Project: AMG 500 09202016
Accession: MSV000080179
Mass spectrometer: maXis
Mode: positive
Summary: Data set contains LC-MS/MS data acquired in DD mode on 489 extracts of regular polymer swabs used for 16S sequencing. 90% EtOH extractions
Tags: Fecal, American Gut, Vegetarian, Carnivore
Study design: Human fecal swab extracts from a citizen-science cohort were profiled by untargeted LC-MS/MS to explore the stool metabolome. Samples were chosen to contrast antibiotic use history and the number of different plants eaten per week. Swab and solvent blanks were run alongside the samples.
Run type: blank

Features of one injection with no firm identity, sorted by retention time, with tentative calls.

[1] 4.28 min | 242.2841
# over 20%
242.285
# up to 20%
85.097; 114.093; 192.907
Ion formula C16H36N+; adduct and structure open.

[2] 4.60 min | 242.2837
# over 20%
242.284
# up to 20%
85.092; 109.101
Ion formula probably C16H36N+. This scan alone may not settle the call.

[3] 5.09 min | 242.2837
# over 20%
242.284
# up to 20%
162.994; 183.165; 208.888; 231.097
Ion formula C16H36N+; adduct and structure open.

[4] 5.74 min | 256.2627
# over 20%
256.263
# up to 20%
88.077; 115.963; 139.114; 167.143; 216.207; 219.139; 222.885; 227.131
Ion formula probably C16H34NO+.

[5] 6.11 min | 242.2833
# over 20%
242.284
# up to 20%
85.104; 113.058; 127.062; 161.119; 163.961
Ion formula probably C16H36N+.

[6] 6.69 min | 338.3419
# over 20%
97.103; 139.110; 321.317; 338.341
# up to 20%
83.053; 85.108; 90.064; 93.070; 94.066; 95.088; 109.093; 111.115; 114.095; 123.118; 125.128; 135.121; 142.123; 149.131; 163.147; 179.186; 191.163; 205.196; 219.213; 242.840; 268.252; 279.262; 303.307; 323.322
Ion formula C22H44NO+; adduct and structure open. This scan alone may not settle the call.

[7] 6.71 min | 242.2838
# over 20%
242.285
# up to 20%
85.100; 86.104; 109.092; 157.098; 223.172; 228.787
Ion formula probably C16H36N+.

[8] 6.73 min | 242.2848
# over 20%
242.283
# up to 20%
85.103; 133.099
Ion formula C16H36N+; adduct and structure open. This scan alone may not settle the call.

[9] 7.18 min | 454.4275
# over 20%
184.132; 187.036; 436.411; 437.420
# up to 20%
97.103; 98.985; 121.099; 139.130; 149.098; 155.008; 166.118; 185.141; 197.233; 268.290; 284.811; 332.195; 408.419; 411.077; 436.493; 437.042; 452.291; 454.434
Ion formula probably C28H56NO3+.
Peak assignments: 184.132 C10H18NO2+; 408.419 C27H54NO+ (CH2O2 lost); 436.411 C28H54NO2+ (H2O lost)

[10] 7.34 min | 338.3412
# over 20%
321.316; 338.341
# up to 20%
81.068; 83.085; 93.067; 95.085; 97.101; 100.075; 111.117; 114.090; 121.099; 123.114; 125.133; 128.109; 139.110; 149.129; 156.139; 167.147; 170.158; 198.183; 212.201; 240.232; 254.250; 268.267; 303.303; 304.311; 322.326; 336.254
Likely the lipid FA 22:1 amide (C22H43NO, [M+H]+).
Peak assignments: 83.085 C6H11+; 95.085 C7H11+; 97.101 C7H13+; 100.075 C5H10NO+; 111.117 C8H15+; 125.133 C9H17+; 156.139 C9H18NO+; 212.201 C13H26NO+; 240.232 C15H30NO+ (C7H14 lost); 303.303 C22H39+ (H2O + NH3 lost); 321.316 C22H41O+ (NH3 lost); 338.341 C22H44NO+ precursor

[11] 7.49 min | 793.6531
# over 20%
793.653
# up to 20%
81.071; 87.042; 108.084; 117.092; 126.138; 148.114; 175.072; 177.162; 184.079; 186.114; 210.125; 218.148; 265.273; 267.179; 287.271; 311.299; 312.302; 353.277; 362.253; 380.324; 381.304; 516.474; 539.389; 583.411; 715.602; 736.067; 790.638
Losses from the precursor: C6H6 to 715.602.

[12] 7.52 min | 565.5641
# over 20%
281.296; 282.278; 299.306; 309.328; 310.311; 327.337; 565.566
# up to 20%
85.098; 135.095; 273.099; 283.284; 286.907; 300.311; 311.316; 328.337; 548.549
[M+H]+ of C36H72N2O2; probably N-[2-(hexadecanoylamino)ethyl]octadecanamide, CCCCCCCCCCCCCCCCCC(=O)NCCNC(=O)CCCCCCCCCCCCCCC or a near isomer.
Ranked candidates for C36H72N2O2 [M+H]+: 72% N-[2-(hexadecanoylamino)ethyl]octadecanamide, CCCCCCCCCCCCCCCCCC(=O)NCCNC(=O)CCCCCCCCCCCCCCC; 28% not listed
Peak assignments: 281.296 C18H37N2+; 282.278 C18H36NO+; 299.306 C18H39N2O+; 310.311 C20H40NO+; 327.337 C20H43N2O+; 565.566 C36H73N2O2+ precursor

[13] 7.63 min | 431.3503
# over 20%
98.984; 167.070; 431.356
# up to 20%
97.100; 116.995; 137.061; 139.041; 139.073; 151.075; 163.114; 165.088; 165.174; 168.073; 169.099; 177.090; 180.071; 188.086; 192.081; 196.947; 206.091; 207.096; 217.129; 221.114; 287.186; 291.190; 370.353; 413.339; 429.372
Ion formula probably C28H47O3+. This scan alone may not settle the call. Some main peaks are unassigned, so the spectrum may be mixed.

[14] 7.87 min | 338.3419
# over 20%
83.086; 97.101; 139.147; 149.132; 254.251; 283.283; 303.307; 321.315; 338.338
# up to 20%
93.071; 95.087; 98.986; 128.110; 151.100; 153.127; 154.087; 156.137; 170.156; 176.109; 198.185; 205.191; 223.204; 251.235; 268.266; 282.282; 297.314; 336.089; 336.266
Losses from the precursor: NH3 to 321.315.

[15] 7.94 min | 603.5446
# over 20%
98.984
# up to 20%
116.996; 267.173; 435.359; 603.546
Tentative formulas, best first: C36H76O4P+ 0.21.
